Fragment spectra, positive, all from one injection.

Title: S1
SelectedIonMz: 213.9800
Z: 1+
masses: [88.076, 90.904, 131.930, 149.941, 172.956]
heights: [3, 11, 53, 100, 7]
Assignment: Likely inorganic or metal-containing ion. tR 11.1 min.

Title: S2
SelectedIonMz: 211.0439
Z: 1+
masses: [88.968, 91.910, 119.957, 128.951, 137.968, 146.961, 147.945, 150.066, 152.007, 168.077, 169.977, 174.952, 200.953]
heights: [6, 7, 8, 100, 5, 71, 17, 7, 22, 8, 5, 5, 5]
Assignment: Likely inorganic or metal-containing ion. tR 11.2 min.

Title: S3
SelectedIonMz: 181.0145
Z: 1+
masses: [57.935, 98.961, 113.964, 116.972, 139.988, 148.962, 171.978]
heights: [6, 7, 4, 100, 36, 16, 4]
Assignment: Likely inorganic or metal-containing ion. tR 11.3 min.

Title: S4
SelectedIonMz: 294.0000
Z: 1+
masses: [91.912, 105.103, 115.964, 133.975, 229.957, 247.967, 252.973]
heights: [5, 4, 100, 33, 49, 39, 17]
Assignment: Likely inorganic or metal-containing ion. tR 11.3 min.

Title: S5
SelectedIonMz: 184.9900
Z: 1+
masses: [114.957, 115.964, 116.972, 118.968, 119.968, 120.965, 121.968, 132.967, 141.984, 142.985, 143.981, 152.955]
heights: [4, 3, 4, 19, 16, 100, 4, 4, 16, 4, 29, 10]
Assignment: Likely inorganic or metal-containing ion. tR 11.4 min.

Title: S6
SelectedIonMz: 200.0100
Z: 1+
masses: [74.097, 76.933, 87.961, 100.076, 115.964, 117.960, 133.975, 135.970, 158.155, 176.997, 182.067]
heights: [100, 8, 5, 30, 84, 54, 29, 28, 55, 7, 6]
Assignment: Likely inorganic or metal-containing ion. tR 11.4 min.

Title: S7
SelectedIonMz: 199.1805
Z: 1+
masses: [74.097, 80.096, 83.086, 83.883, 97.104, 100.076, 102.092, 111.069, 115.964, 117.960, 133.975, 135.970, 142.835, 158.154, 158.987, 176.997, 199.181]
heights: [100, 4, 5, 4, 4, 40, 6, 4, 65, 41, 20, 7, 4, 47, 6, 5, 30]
label: ["C4H12N+", null, "C6H11+", null, null, "C5H10NO+", "C5H12NO+", null, null, null, null, null, null, "C9H20NO+", null, null, "precursor"]
Assignment: Ion formula probably C11H23N2O+. tR 11.4 min.

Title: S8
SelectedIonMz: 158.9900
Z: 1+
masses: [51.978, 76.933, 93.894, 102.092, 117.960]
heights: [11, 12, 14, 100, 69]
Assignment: Likely inorganic or metal-containing ion. A better scan would help confirm this. tR 11.5 min.

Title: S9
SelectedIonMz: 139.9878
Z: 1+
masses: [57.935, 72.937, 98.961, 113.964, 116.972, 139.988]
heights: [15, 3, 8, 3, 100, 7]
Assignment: Likely inorganic or metal-containing ion. tR 11.6 min.

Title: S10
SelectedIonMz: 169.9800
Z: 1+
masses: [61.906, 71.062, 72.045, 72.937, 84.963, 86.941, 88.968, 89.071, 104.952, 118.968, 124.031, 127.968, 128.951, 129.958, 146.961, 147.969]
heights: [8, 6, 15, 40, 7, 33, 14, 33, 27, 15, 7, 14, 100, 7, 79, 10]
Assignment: Likely inorganic or metal-containing ion. tR 11.6 min.

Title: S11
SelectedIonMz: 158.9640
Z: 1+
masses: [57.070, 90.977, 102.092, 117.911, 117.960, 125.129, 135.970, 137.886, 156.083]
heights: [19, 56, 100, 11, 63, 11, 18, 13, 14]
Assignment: Likely inorganic or metal-containing ion. tR 11.7 min.

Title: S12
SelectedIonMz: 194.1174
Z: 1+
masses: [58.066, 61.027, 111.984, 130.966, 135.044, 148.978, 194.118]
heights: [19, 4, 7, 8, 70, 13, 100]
label: ["C3H8N+", null, null, null, "C8H7O2+", null, "precursor"]
Assignment: C11H16NO2+; most likely C11H16NO2 as [M]+. No structure assigned. tR 11.7 min.
Ranked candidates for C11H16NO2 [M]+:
(3-carboxyphenyl)methyl-trimethylazanium, C[N+](C)(C)Cc1cccc(C(=O)O)c1 (23%)
(4-carboxyphenyl)methyl-trimethylazanium, C[N+](C)(C)Cc1ccc(C(=O)O)cc1 (18%)
other (59%)

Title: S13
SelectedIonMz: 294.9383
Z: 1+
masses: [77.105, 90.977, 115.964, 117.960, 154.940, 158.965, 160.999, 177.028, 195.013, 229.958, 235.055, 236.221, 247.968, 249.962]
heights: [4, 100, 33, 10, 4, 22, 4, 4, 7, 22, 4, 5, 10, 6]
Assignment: Likely inorganic or metal-containing ion. tR 11.7 min.

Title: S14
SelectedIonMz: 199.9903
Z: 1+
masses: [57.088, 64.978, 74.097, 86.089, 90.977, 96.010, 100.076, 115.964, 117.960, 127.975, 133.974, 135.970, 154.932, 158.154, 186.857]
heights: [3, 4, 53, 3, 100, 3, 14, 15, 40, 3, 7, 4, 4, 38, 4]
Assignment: Likely inorganic or metal-containing ion. tR 11.8 min.

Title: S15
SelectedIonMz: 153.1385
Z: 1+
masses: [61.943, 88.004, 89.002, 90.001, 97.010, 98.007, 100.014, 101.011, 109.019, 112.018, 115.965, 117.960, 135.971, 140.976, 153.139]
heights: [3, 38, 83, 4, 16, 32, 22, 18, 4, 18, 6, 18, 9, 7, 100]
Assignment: Ion formula C9H17N2+; adduct and structure open. Another ion of the same compound would help confirm this. Some main peaks are unassigned, so the spectrum may be mixed. tR 11.8 min.

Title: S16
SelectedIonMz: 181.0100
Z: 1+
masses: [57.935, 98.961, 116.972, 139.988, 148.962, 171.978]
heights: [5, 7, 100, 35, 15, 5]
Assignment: Likely inorganic or metal-containing ion. tR 11.8 min.

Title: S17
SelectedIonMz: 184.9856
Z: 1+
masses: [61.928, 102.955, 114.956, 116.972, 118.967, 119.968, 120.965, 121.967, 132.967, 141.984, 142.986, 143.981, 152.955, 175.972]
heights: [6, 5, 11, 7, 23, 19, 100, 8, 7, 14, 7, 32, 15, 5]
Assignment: Likely inorganic or metal-containing ion. tR 11.9 min.

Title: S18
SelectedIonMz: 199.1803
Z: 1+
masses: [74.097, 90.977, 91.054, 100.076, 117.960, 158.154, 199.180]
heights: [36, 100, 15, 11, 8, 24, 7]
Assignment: Ion formula probably C11H23N2O+. Some main peaks are unassigned, so the spectrum may be mixed. tR 12.0 min.

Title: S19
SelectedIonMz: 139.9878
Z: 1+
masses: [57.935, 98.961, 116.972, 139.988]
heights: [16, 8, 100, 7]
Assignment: Likely inorganic or metal-containing ion. tR 12.1 min.

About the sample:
Instrument: Q Exactive
Run type: blank
Dataset: ONR Primary - Rat - fecal
